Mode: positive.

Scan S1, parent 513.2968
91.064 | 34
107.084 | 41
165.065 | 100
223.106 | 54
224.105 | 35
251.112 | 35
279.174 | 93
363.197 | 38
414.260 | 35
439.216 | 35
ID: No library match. Formula: undetermined. RT 1276 s.

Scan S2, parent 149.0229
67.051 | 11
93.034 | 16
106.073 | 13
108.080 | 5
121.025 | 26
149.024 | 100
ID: Best ion formula, uncertain: C8H5O3+. RT 1328 s.

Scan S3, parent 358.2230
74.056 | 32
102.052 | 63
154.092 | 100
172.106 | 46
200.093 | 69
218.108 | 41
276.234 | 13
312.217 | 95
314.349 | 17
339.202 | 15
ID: Best ion formula, uncertain: C18H32NO6+. RT 1290 s.

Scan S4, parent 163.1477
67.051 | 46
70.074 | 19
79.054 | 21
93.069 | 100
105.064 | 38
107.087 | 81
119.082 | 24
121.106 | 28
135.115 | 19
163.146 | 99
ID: Best ion formula, uncertain: C12H19+. Much of the strong signal is not assigned to this ion. RT 1276 s.

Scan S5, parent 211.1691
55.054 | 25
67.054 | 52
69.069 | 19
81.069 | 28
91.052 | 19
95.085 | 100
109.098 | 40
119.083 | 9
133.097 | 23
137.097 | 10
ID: C13H23O2+; most likely C13H22O2 as [M+H]+. No structure assigned. RT 1344 s.
Peaks:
  m/z 55.054 C4H7+ loss of C9H16O2
  m/z 67.054 C5H7+ loss of C8H16O2
  m/z 69.069 C5H9+ loss of C8H14O2
  m/z 81.069 C6H9+ loss of C7H14O2
  m/z 91.052 C7H7+ loss of C6H16O2
  m/z 95.085 C7H11+ loss of C6H12O2
  m/z 137.097 C9H13O+ loss of C4H10O

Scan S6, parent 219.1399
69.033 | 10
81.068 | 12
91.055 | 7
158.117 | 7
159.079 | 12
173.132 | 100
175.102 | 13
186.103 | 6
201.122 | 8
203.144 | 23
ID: Composition C14H19O2+; not identified further. A better scan would help confirm this. RT 1299 s.
Peaks:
  m/z 69.033 C4H5O+ loss of C10H14O
  m/z 91.055 C7H7+ loss of C7H12O2
  m/z 159.079 C11H11O+ loss of C3H8O
  m/z 173.132 C13H17+ loss of CH2O2

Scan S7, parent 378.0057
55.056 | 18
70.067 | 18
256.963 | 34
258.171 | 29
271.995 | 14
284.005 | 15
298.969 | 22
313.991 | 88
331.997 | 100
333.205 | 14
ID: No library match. Tentative formulas, best first: C16H10Cl2N3O4+ 0.08. Precursor loses CH2O2 to 331.997, CH2O2 + H2O to 313.991. Low-mass fragments fit 55.056 C4H7+. RT 1324 s.

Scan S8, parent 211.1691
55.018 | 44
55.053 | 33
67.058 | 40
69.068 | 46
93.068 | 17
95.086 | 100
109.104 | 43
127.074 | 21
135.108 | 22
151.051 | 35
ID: C13H23O2+; most likely C13H22O2 as [M+H]+. No structure assigned. RT 1342 s.
Candidates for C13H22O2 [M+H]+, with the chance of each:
  30% Bornyl propanoate, CCC(=O)OC1CC2CCC1(C)C2(C)C
  18% 1,5-Dimethyl-1-vinylhex-4-enyl propionate, C=CC(C)(CCC=C(C)C)OC(=O)CC
  5% ethyl (2E)-3-ethyl-7-methylocta-2,6-dienoate, CCOC(=O)C=C(CC)CCC=C(C)C
  47% other
Peaks:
  m/z 55.018 C3H3O+ loss of C10H20O
  m/z 55.053 C4H7+ loss of C9H16O2
  m/z 69.068 C5H9+ loss of C8H14O2
  m/z 95.086 C7H11+ loss of C6H12O2
  m/z 127.074 C7H11O2+ loss of C6H12

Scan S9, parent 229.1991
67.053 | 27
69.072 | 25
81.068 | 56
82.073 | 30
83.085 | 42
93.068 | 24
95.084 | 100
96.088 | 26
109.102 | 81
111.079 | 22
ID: Composition C13H26NO2+; not identified further. What was isolated is the M+1 isotope of that ion. RT 1349 s.

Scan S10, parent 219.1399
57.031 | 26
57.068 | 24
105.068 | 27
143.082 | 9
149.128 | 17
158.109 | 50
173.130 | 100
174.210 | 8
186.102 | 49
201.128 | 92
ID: Composition C14H19O2+; not identified further. RT 1298 s.
Peaks:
  m/z 57.068 C4H9+ loss of C10H10O2
  m/z 105.068 C8H9+ loss of C6H10O2
  m/z 201.128 C14H17O+ loss of H2O

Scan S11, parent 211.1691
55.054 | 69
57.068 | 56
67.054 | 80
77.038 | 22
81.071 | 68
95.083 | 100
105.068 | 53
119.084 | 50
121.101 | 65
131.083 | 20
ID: C13H23O2+; most likely C13H22O2 as [M+H]+. No structure assigned. RT 1319 s.
Candidates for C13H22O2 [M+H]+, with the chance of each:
  32% Bornyl propanoate, CCC(=O)OC1CC2CCC1(C)C2(C)C
  10% 10-methyldodec-3-en-4-olide, CCC(C)CCCCCC1=CCC(=O)O1
  3% 4-ethyl-4-methyl-3-oxaspiro[5.5]undec-10-en-9-ol, CCC1(C)CC2(C=CC(O)CC2)CCO1
  55% other
Peaks:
  m/z 55.054 C4H7+ loss of C9H16O2
  m/z 67.054 C5H7+ loss of C8H16O2
  m/z 77.038 C6H5+ loss of C7H18O2
  m/z 81.071 C6H9+ loss of C7H14O2
  m/z 105.068 C8H9+ loss of C5H14O2
  m/z 121.101 C9H13+ loss of C4H10O2
  m/z 131.083 C10H11+ loss of C3H12O2

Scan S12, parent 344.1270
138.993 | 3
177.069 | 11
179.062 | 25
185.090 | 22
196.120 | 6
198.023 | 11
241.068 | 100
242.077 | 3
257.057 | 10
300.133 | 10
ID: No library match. Tentative formulas, best first: C14H22N3O5S+ 0.09. RT 1290 s.

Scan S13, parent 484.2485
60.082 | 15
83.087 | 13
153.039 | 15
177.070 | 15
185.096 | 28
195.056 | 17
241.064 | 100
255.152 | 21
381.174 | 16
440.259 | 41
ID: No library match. Formula: undetermined. Precursor loses CO2 to 440.259. Low-mass fragments fit 83.087 C6H11+, 60.082 C3H10N+. RT 1286 s.

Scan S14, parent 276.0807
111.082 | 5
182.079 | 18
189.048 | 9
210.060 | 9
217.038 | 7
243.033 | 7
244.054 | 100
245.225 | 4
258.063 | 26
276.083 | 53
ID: [M+H]+ of C13H13N3O2S, probably Collismycin A, COc1cc(-c2ccccn2)nc(C=NO)c1SC. RT 1267 s.
Candidates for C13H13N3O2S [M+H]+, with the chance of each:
  84% Collismycin A, COc1cc(-c2ccccn2)nc(C=NO)c1SC
  16% other
Peaks:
  m/z 189.048 C10H9N2S+ loss of C3H5NO2
  m/z 210.060 C10H12NO2S+ loss of C3H2N2
  m/z 244.054 C12H10N3OS+ loss of CH4O

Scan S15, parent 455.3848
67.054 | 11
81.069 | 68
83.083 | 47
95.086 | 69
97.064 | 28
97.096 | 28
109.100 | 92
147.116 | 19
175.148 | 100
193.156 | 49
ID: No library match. Tentative formulas, best first: C26H51N2O4+ 0.58; C31H51O2+ 0.18. Top candidate: [M+H]+ of C26H50N2O4. Under C26H51N2O4+: peaks explained: 175.148 C13H19+, 147.116 C11H15+, 109.100 C8H13+, 97.064 C6H9O+, 95.086 C7H11+, 81.069 C6H9+, 67.054 C5H7+. RT 1325 s.

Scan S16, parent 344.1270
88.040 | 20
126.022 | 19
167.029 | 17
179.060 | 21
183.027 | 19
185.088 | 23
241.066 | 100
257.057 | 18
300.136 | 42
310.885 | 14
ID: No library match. Formula: undetermined. Precursor loses CO2 to 300.136. Low-mass fragments fit 88.040 C3H6NO2+. RT 1305 s.

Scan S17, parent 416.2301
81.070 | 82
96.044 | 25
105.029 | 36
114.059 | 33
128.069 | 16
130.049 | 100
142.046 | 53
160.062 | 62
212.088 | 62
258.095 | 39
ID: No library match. Formula: undetermined. Low-mass fragments fit 81.070 C6H9+. RT 1272 s.

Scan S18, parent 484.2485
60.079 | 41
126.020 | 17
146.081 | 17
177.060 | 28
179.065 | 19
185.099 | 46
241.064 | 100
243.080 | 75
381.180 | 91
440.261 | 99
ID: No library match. Formula: undetermined. Precursor loses CO2 to 440.261. RT 1300 s.

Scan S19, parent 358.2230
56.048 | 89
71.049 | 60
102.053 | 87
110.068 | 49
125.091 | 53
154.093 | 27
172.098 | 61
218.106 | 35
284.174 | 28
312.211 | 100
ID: Best ion formula, uncertain: C18H32NO6+. A better scan would help confirm this. RT 1292 s.

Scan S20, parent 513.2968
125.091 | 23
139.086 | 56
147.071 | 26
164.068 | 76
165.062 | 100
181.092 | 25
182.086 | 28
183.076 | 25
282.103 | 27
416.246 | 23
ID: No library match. Formula: undetermined. RT 1289 s.

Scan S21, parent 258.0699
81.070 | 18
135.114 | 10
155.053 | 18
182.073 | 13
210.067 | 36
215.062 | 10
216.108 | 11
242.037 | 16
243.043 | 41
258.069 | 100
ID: C13H12N3OS+; most likely C13H11N3OS as [M+H]+. No structure assigned. A better scan would help confirm this. RT 1330 s.
Peaks:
  m/z 210.067 C12H8N3O+ loss of CH4S
  m/z 215.062 C12H11N2S+ loss of HNCO
  m/z 242.037 C12H8N3OS+ loss of CH4
  m/z 258.069 C13H12N3OS+ (precursor)

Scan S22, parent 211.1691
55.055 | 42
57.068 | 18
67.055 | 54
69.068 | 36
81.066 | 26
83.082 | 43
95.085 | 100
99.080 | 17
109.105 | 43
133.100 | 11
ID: A weak lead: FA 13:1;O, C13H24O3, [M+H-H2O]+. RT 1332 s.
Peaks:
  m/z 55.055 C4H7+ loss of C9H16O2
  m/z 57.068 C4H9+ loss of C9H14O2
  m/z 67.055 C5H7+ loss of C8H16O2
  m/z 95.085 C7H11+ loss of C6H12O2
  m/z 99.080 C6H11O+ loss of C7H12O
  m/z 133.100 C10H13+ loss of C3H10O2

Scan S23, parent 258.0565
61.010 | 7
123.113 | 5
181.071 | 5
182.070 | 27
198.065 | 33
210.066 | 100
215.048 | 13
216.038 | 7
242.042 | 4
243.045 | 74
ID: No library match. Tentative formulas, best first: C14H12NO2S+ 0.08. Precursor loses HNCO to 215.048. RT 1347 s.

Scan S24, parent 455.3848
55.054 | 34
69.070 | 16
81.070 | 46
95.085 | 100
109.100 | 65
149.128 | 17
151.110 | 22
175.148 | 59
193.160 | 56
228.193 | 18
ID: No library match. Tentative formulas, best first: C26H51N2O4+ 0.64. Top candidate: [M+H]+ of C26H50N2O4. Under C26H51N2O4+: fragment formulas: 228.193 C13H26NO2+, 193.160 C13H21O+, 175.148 C13H19+, 151.110 C10H15O+, 149.128 C6H17N2O2+, 109.100 C8H13+, 95.085 C7H11+, 81.070 C6H9+, 69.070 C5H9+, 55.054 C4H7+. RT 1338 s.

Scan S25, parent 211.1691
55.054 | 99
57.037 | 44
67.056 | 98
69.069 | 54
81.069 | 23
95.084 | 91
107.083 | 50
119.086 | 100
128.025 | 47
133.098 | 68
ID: Composition C13H23O2+; not identified further. A better scan would help confirm this. RT 1307 s.
Peaks:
  m/z 55.054 C4H7+ loss of C9H16O2
  m/z 67.056 C5H7+ loss of C8H16O2
  m/z 69.069 C5H9+ loss of C8H14O2
  m/z 81.069 C6H9+ loss of C7H14O2
  m/z 95.084 C7H11+ loss of C6H12O2

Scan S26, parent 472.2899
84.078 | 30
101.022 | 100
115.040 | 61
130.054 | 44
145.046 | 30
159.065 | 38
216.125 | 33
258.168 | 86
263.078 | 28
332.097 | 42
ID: Best ion formula, uncertain: C24H42NO8+. RT 1301 s.
Peaks:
  m/z 101.022 C4H5O3+
  m/z 115.040 C5H7O3+
  m/z 159.065 C7H11O4+
  m/z 258.168 C13H24NO4+
  m/z 263.078 C10H15O8+

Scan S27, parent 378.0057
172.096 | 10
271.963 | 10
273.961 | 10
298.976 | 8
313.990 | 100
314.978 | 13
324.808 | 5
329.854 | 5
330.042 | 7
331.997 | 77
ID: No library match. Formula: undetermined. Precursor loses CH2O2 to 331.997, CH2O2 + H2O to 313.990. RT 1264 s.

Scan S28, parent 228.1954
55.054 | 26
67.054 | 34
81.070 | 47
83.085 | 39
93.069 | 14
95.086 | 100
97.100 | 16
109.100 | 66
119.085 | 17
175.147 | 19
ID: Composition C13H26NO2+; not identified further. A better scan would help confirm this. RT 1339 s.
Peaks:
  m/z 55.054 C4H7+ loss of C9H19NO2
  m/z 67.054 C5H7+ loss of C8H19NO2
  m/z 81.070 C6H9+ loss of C7H17NO2
  m/z 83.085 C6H11+ loss of C7H15NO2
  m/z 93.069 C7H9+ loss of C6H17NO2
  m/z 95.086 C7H11+ loss of C6H15NO2
  m/z 97.100 C7H13+ loss of C6H13NO2
  m/z 109.100 C8H13+ loss of C5H13NO2
  m/z 119.085 C9H11+ loss of C4H15NO2
  m/z 175.147 C13H19+ loss of 2 H2O + NH3

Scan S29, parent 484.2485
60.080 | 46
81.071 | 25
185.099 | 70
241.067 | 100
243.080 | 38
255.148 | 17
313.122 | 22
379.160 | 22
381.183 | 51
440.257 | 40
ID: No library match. Formula: undetermined. Precursor loses CO2 to 440.257. Low-mass fragments fit 81.071 C6H9+, 60.080 C3H10N+. RT 1327 s.

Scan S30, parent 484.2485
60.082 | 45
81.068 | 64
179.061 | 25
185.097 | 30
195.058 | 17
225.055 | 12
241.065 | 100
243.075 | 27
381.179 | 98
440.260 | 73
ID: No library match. Formula: undetermined. Precursor loses CO2 to 440.260. Low-mass fragments fit 60.082 C3H10N+. RT 1299 s.

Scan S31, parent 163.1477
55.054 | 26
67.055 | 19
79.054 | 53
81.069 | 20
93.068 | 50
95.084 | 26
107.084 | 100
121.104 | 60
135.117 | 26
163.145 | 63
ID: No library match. Formula: undetermined. Precursor loses C2H4 to 135.117, C4H8 to 107.084, C5H8 to 95.084. Low-mass fragments fit 135.117 C10H15+, 67.055 C5H7+, 55.054 C4H7+. RT 1288 s.

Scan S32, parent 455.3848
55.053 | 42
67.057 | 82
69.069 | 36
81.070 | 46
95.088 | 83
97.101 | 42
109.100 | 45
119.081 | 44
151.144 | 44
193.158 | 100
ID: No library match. Formula: undetermined. Low-mass fragments fit 97.101 C7H13+, 69.069 C5H9+, 55.053 C4H7+. RT 1350 s.

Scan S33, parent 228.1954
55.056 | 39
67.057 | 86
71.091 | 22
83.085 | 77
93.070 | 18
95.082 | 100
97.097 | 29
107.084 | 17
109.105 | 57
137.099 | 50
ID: Composition C13H26NO2+; not identified further. Much of the strong signal is not assigned to this ion. RT 1289 s.

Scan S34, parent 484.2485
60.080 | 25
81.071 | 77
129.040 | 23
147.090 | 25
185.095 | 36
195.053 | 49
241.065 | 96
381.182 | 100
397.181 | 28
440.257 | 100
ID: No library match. Formula: undetermined. Precursor loses CO2 to 440.257. Low-mass fragments fit 81.071 C6H9+, 60.080 C3H10N+. RT 1312 s.

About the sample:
Organism or sample type: Nocardia sp.
MS platform: 6530A Q-TOF LC/MS
Preparation in this study: Bacterial extracts at 300 ng/uL, 2 uL injection, reverse phase C18 LC, positive electrospray ionization on an Agilent 6530A Q-TOF.
Run details: latitude and longitude as deposited: 26.59 N, 102.03 W; strain: CC227C
Project: Mexican Actinobacterial Isolates
Keywords: Streptomyces, Nocardia, Natural products
